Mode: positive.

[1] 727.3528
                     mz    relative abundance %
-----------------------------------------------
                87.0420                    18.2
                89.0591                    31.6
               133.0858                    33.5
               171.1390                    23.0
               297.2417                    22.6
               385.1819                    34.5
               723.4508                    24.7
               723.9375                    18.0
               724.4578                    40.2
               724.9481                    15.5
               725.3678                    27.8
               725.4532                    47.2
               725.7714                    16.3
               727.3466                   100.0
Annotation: Fragments with one fitting formula: 89.0591 C4H9O2+. tR 6.0 min.

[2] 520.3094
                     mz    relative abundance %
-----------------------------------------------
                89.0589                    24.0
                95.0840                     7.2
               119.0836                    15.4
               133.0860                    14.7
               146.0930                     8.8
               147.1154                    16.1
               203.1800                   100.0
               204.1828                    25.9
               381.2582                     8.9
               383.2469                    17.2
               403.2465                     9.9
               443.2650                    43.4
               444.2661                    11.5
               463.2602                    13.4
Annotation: Ion formula probably C25H46NO10+. Confidence 0.70. tR 6.1 min.
Assigned peaks: 89.0589 C4H9O2+ | 203.1800 C15H23+ | 383.2469 C24H33NO3+• | 403.2465 C24H35O5+ | 443.2650 C23H39O8+ loss of C2H7NO2

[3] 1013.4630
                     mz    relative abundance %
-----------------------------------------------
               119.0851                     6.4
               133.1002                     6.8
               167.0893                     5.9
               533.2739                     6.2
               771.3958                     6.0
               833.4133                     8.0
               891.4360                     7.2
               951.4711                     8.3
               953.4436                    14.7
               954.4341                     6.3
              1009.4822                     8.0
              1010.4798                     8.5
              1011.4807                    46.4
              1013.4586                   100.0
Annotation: Losses from the precursor: C2H4O2 to 953.4436. Fragments with one fitting formula: 119.0851 C9H11+. tR 6.1 min.

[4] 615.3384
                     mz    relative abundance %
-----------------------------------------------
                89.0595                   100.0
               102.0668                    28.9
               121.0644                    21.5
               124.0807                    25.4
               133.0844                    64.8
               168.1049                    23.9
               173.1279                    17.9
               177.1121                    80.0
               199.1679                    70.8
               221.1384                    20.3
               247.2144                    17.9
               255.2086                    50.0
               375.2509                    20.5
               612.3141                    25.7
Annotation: Ion formula probably C31H51O12+. Confidence 0.51. tR 6.1 min.
Assigned peaks: 89.0595 C4H9O2+ | 121.0644 C8H9O+ | 199.1679 C12H23O2+ | 221.1384 C10H21O5+ | 255.2086 C19H27+ | 375.2509 C23H35O4+

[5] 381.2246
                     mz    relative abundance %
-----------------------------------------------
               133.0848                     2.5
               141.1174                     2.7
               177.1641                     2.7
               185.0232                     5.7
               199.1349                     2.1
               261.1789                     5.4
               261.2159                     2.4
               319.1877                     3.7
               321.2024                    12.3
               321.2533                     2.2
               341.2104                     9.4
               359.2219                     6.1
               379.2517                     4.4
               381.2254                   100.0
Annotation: Ion formula probably C19H34NaO6+. A better scan would help confirm this. tR 6.1 min.

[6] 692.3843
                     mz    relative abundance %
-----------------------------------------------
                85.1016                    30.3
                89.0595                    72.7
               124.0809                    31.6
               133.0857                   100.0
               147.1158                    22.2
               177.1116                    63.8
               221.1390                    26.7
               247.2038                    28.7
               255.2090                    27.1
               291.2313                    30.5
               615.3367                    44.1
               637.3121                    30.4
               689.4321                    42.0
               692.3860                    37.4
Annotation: Ion formula probably C33H58NO14+. Confidence 0.65. tR 6.1 min.
Assigned peaks: 85.1016 C6H13+ | 89.0595 C4H9O2+ | 147.1158 C11H15+ | 221.1390 C10H21O5+ | 247.2038 C17H27O+ | 255.2090 C19H27+ | 291.2313 C19H31O2+ | 615.3367 C31H51O12+ loss of C2H7NO2 | 692.3860 precursor

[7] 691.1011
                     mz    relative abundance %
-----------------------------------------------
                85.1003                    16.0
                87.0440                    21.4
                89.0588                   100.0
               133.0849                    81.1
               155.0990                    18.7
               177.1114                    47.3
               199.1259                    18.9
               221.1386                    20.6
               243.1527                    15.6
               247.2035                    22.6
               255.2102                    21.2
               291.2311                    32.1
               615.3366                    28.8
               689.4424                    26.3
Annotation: Fragments with one fitting formula: 89.0588 C4H9O2+, 87.0440 C4H7O2+, 85.1003 C6H13+. tR 6.1 min.

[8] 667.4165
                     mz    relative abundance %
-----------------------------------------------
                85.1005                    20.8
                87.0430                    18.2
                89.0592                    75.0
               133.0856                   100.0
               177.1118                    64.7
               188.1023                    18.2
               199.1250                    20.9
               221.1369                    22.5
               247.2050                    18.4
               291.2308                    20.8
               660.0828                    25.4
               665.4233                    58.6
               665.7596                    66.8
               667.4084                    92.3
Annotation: Fragments with one fitting formula: 89.0592 C4H9O2+, 87.0430 C4H7O2+, 85.1005 C6H13+. tR 6.1 min.

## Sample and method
Species: Homo sapiens
Acquired on: maXis
Study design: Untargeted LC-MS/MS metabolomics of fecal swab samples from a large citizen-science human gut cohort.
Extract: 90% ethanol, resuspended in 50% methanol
Material: feces
Title: AmericanGut3K dataset
Accession: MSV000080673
